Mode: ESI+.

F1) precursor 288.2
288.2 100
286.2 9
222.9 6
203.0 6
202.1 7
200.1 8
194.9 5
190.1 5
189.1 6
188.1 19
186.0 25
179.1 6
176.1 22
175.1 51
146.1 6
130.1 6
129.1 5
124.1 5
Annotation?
Tentative composition C18H27NP+. Eluted at 7.6 min.

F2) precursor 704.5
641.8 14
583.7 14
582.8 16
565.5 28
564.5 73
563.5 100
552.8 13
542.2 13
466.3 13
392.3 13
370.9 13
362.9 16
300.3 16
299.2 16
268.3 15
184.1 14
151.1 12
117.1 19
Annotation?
Tentative composition C41H71NO6P+. This scan alone may not settle the call. Eluted at 8.2 min.

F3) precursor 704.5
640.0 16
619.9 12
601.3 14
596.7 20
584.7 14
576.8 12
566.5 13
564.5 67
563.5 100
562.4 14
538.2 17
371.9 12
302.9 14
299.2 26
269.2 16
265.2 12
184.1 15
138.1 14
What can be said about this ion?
Tentative composition C41H71NO6P+. This scan alone may not settle the call. Eluted at 8.4 min.

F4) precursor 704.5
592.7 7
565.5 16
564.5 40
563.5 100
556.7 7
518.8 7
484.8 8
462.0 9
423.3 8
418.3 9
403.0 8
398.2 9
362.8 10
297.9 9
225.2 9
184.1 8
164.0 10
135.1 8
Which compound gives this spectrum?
A weak lead: PE O-36:6, C41H72NO7P, [M+H-H2O]+. This scan alone may not settle the call. Estimated probability 0.67. Eluted at 8.4 min.

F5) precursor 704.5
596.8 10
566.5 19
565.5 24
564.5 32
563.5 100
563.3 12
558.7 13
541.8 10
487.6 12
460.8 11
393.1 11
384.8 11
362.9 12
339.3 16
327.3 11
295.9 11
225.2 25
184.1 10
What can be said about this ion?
Tentative composition C41H71NO6P+. This scan alone may not settle the call. Eluted at 8.4 min.

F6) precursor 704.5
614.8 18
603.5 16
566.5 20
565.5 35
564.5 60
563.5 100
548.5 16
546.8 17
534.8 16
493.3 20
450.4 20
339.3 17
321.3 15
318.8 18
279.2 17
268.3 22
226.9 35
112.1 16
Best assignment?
Tentative composition C41H71NO6P+. This scan alone may not settle the call. Eluted at 8.5 min.

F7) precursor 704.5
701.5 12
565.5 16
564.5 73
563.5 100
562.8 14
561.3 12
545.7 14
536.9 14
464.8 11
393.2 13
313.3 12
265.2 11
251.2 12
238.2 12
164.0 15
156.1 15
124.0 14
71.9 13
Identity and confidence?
Tentative composition C41H71NO6P+. This scan alone may not settle the call. Eluted at 8.6 min.

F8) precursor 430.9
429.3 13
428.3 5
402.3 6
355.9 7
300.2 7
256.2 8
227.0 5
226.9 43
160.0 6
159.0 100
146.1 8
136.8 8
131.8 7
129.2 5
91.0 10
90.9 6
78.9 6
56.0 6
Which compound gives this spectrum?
Likely inorganic or metal-containing ion. This scan alone may not settle the call. Estimated probability 0.59. Eluted at 10.8 min.

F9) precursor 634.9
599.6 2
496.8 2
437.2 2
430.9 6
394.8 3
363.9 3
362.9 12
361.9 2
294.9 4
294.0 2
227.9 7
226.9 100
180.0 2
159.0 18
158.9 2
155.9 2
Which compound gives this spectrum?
Likely inorganic or metal-containing ion. Estimated probability 0.80. Eluted at 12.5 min.

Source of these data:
Source: Pseudomonas aeruginosa
Acquired on: maXis
Strain: clinical isolate
Extract: crude extract
Method: maXis
Dataset: Pseudomonas aeruginosa clinic isolates crude extraction Dataset
Accession: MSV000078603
